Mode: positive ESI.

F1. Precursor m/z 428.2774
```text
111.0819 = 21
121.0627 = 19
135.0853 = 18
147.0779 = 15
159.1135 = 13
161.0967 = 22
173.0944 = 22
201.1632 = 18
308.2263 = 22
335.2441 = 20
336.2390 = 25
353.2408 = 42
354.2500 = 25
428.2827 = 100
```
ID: Not annotated. Retention 5.0 min.

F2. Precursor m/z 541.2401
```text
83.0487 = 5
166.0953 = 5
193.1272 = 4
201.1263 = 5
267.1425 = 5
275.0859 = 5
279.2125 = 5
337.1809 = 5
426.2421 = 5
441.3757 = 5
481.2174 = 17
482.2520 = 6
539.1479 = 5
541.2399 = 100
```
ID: Best ion formula, uncertain: C28H38NaO9+. Retention 4.2 min.

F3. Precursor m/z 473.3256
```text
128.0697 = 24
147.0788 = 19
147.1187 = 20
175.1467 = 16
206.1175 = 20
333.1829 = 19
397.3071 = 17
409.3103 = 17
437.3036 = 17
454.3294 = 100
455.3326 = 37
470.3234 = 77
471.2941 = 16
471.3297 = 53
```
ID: Best ion formula, uncertain: C29H45O5+. Much of the strong signal is not assigned to this ion. Retention 4.3 min.

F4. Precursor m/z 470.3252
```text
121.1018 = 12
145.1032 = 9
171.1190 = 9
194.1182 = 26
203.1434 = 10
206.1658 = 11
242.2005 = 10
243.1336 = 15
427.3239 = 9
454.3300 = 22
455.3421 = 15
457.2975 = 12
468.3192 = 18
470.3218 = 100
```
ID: Small ions: 121.1018 C9H13+. Retention 4.3 min.

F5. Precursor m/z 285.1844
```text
93.0697 = 4 (C7H9+)
109.1011 = 5 (C8H13+)
121.0650 = 100 (C8H9O+)
122.0669 = 13
147.1174 = 13 (C11H15+)
151.1097 = 26
152.1158 = 7
157.0739 = 6
161.0975 = 6
171.0821 = 6
174.1019 = 8
267.1732 = 13 (C19H23O+ (loss of H2O))
268.1716 = 4
285.1832 = 59 (C19H25O2+ precursor)
```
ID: Tentatively Androsta-1,4-Dien-3,17-Dione, CC12C=CC(=O)C=C1CCC1C2CCC2(C)C(=O)CCC12 or a related isomer (C19H24O2, [M+H]+). This scan alone may not settle the call. Estimated probability 0.65. Retention 4.4 min.
Candidates for C19H24O2 [M+H]+, with the chance of each: Androsta-1,4-Dien-3,17-Dione, CC12C=CC(=O)C=C1CCC1C2CCC2(C)C(=O)CCC12: 0.32; CC12C=CC(=O)C=C1CCC1C2CCC2(C)C(O)=CCC12: 0.13; CC12CCC3C(CCC4=CC(=O)C=CC43C)C1CC(=O)C2: 0.08; CC12C=CC(=O)C=C1CCC1C3CC=CC3(CO)CCC12: 0.08; none of these: 0.39

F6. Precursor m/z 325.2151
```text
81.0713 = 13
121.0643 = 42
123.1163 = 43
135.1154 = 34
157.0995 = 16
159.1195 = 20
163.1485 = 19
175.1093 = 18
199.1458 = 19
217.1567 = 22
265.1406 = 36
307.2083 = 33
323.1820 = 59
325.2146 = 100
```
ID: Composition C22H29O2+; not identified further. This scan alone may not settle the call. Retention 5.0 min.

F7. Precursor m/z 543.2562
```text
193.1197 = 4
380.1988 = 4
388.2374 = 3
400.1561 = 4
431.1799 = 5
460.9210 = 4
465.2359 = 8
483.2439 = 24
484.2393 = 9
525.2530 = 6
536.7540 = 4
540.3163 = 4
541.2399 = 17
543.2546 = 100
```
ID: Best ion formula, uncertain: C28H40NaO9+. This scan alone may not settle the call. Retention 4.2 min.

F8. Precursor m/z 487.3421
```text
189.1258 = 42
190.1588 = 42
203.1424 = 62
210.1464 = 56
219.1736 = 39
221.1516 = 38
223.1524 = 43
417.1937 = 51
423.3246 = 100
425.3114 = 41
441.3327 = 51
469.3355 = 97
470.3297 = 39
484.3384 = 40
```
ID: Composition C30H47O5+; not identified further. Retention 4.8 min.

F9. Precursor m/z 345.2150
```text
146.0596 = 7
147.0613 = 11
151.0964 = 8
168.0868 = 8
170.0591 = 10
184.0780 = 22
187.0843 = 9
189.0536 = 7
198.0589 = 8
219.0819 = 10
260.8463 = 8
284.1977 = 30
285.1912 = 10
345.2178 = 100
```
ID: Best ion formula, uncertain: C20H29N2O3+. This scan alone may not settle the call. Retention 4.8 min.

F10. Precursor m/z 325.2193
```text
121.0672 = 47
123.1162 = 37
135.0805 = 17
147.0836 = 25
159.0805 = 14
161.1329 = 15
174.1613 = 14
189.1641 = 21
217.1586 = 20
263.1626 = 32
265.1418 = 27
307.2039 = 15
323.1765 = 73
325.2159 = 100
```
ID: Small ions: 161.1329 C12H17+, 135.0805 C9H11O+, 123.1162 C9H15+. Retention 5.0 min.

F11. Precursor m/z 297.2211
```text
121.0646 = 100 (C8H9O+)
122.0677 = 14
123.1147 = 15
135.0802 = 27 (C9H11O+)
147.0826 = 36
149.1316 = 16 (C11H17+)
159.0780 = 18
161.0881 = 19
163.1470 = 33 (C12H19+)
173.0941 = 26
175.1104 = 17 (C12H15O+)
175.1473 = 15 (C13H19+)
177.1612 = 13
297.2217 = 91 (C21H29O+ precursor)
```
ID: Composition C21H29O+; not identified further. This scan alone may not settle the call. Estimated probability 0.93. Retention 5.0 min.
Candidates for C21H28O [M+H]+, with the chance of each: C=CC1CCC2C3CC=C4CC(=O)C=CC4(C)C3CCC12C: 0.04; CCC1=CCC2C3CCC4=CC(=O)C=CC4(C)C3CCC12C: 0.03; CC=C1CCC2C3CCC4=CC(=O)C=CC4(C)C3CCC12C: 0.03; CCC1=CC2(C)CCC3C(CCC4=CC(=O)C=CC43C)C2C1: 0.03; Carijodienone, C=CC1CCC2C3CCC4(C=CC(=O)C=C4C)C3CCC12C: 0.03; none of these: 0.84

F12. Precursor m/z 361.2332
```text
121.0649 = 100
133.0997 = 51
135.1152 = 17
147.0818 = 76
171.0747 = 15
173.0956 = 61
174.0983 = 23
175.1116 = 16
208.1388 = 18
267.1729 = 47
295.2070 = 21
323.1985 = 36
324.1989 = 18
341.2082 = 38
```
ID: Small ions: 121.0649 C8H9O+. Retention 4.3 min.

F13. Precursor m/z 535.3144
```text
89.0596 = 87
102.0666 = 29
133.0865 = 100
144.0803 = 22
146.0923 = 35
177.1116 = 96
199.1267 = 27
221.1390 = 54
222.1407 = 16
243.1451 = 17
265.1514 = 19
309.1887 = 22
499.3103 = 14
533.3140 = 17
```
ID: Small ions: 144.0803 C10H10N+, 133.0865 C6H13O3+, 89.0596 C4H9O2+. Retention 3.9 min.

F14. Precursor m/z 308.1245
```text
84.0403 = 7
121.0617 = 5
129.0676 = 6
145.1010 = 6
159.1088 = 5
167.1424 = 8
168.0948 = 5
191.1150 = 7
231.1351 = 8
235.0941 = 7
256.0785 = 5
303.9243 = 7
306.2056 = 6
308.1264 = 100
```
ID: Composition C17H19NNaO3+; not identified further. This ion alone may not settle the call. Retention 5.0 min.

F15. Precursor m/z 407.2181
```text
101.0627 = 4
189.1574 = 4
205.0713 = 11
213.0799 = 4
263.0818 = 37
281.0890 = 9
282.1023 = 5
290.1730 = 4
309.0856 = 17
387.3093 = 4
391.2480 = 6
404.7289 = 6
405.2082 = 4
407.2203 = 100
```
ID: Composition C24H32NaO4+; not identified further. This ion alone may not settle the call. Retention 4.6 min.

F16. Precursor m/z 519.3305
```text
133.0867 = 7
205.1564 = 11
269.1686 = 7
437.3029 = 11 (C29H41O3+ (loss of CH6O4))
465.2904 = 12
483.2677 = 7
483.3092 = 49 (C30H43O5+ (loss of 2 H2O))
484.3071 = 14
485.3195 = 9
500.3667 = 12
501.3178 = 100 (C30H45O6+ (loss of H2O))
502.3172 = 22
517.3154 = 7
519.3228 = 12
```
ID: Ion C30H47O7+, likely [M+H]+ of C30H46O7; structure open. Estimated probability 0.79. Retention 4.5 min.
Candidates for C30H46O7 [M+H]+, with the chance of each: Ganoderic Acid C2, CC(CC(=O)CC(C)C1CC(O)C2(C)C3=C(C(=O)CC12C)C1(C)CCC(O)C(C)(C)C1CC3O)C(=O)O: 0.17; none of these: 0.83

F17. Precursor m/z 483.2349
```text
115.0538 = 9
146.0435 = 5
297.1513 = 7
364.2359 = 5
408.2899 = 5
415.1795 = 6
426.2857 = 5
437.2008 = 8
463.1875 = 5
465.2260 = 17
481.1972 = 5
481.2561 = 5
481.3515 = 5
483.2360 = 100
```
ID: Best ion formula, uncertain: C26H36NaO7+. This ion alone may not settle the call. Retention 4.2 min.

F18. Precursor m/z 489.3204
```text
189.1627 = 8 (C14H21+)
215.1420 = 7 (C15H19O+)
285.1824 = 8
407.2921 = 21 (C28H39O2+ (loss of CH6O4))
408.2938 = 13
425.3082 = 13
426.3173 = 9
453.3001 = 54 (C29H41O4+ (loss of 2 H2O))
454.3004 = 15
471.3086 = 100 (C29H43O5+ (loss of H2O))
472.3134 = 34
486.3568 = 32
487.3583 = 13
489.3197 = 41 (C29H45O6+ precursor)
```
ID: Ion C29H45O6+, likely [M+H]+ of C29H44O6; structure open. Estimated probability 0.71. Retention 5.1 min.

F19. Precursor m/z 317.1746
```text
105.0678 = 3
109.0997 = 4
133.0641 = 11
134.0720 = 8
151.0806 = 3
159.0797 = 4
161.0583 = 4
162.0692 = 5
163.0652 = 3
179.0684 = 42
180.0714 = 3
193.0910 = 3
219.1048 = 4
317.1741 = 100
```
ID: Ion C19H25O4+, likely [M+H]+ of C19H24O4; structure open. Retention 5.0 min.

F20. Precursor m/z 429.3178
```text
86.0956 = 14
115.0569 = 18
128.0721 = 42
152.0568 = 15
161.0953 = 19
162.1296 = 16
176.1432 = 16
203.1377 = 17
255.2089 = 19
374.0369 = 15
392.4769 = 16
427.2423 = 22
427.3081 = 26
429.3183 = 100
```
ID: Small ions: 86.0956 C5H12N+. Retention 4.0 min.

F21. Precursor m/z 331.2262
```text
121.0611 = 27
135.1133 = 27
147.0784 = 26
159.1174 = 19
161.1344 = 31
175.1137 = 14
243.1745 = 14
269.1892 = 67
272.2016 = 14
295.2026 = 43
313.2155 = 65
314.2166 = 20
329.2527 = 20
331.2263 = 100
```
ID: Composition C21H31O3+; not identified further. Retention 4.5 min.

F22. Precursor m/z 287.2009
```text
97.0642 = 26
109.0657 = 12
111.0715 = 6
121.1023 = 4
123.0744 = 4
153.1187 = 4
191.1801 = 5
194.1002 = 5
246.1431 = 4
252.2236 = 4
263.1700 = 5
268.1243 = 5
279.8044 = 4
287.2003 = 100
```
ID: Tentatively 4-Androstene-3,17-dione, CC12CCC3C(CCC4=CC(=O)CCC43C)C1CCC2=O or a related isomer (C19H26O2, [M+H]+). Retention 4.8 min.

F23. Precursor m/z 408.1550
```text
205.0777 = 25
206.0878 = 13
207.0892 = 11 (C11H13NO3+•)
234.0765 = 10 (C12H12NO4+)
235.0824 = 21 (C12H13NO4+•)
245.0706 = 17 (C16H9N2O+)
247.1464 = 11 (C19H19+)
263.0808 = 98 (C16H11N2O2+)
264.0843 = 60
281.0918 = 21 (C16H13N2O3+)
291.0799 = 15
309.0875 = 42 (C17H13N2O4+ (loss of C5H9NO))
310.0917 = 9
408.1550 = 100 (C22H22N3O5+ precursor)
```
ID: Ion C22H22N3O5+, likely [M+H]+ of C22H21N3O5; structure open. This scan alone may not settle the call. Estimated probability 0.74. Retention 4.6 min.

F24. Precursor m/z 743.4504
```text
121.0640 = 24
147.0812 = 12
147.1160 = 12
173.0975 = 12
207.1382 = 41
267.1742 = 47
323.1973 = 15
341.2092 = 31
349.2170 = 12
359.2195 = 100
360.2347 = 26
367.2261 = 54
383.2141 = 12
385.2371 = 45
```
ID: Small ions: 147.1160 C11H15+. Retention 4.6 min.

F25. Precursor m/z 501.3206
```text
183.1185 = 8
231.1363 = 8 (C15H19O2+)
261.1508 = 12
368.2295 = 6
419.2872 = 14
437.2982 = 10
441.2624 = 8 (C27H37O5+ (loss of C3H8O))
455.3207 = 7
458.3672 = 6
465.3083 = 20
483.3106 = 100 (C30H43O5+ (loss of H2O))
484.3130 = 34
485.3065 = 10
501.3207 = 72 (C30H45O6+ precursor)
```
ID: Best ion formula, uncertain: C30H45O6+. Estimated probability 0.89. Retention 4.8 min.

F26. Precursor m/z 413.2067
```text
120.9879 = 12
121.0277 = 100 (C7H5O2+)
122.0322 = 26
150.0893 = 20
168.1008 = 10 (C9H14NO2+)
270.1846 = 10 (C18H24NO+)
275.1740 = 27 (C16H23N2O2+)
276.1874 = 11 (C21H24+•)
293.1878 = 24 (C21H25O+)
305.1505 = 10 (C16H21N2O4+)
315.0984 = 10 (C16H15N2O5+ (loss of C7H14))
375.2321 = 11
396.2038 = 10
413.2085 = 36 (C23H29N2O5+ precursor)
```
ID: Best ion formula, uncertain: C23H29N2O5+. This scan alone may not settle the call. Estimated probability 0.86. Retention 3.8 min.

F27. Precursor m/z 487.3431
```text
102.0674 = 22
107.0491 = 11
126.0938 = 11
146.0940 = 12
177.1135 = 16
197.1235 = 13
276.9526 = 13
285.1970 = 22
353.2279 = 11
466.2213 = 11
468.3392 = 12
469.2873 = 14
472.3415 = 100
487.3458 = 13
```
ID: No confident match or formula. Retention 4.0 min.

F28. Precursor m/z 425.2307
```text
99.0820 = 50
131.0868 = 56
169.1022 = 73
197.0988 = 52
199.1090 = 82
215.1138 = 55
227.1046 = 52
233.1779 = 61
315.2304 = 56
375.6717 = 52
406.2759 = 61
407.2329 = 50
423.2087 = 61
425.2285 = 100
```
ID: Best ion formula, uncertain: C24H34NaO5+. Retention 4.1 min.

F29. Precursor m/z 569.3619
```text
80.0565 = 8
86.0952 = 6
121.0647 = 22 (C8H9O+)
135.0773 = 6
151.1105 = 12 (C10H15O+)
207.1068 = 8
213.1162 = 7
226.2129 = 7
267.1804 = 7
285.1491 = 8 (C18H21O3+)
285.1856 = 100 (C19H25O2+)
379.2469 = 7
486.0985 = 7
567.2834 = 16
```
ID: Best ion formula, uncertain: C38H49O4+. This ion alone may not settle the call. Estimated probability 0.59. Retention 4.5 min.

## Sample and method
Sample origin: Homo sapiens
Mass spectrometer: maXis
Preparation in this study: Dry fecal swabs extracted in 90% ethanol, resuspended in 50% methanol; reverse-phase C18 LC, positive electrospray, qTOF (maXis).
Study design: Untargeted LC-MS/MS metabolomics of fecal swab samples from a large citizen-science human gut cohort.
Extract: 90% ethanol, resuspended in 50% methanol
Material: feces
Clinical group: unhealthy (not otherwise specified)
Dataset: AmericanGut3K dataset
Keywords: Fecal
Repository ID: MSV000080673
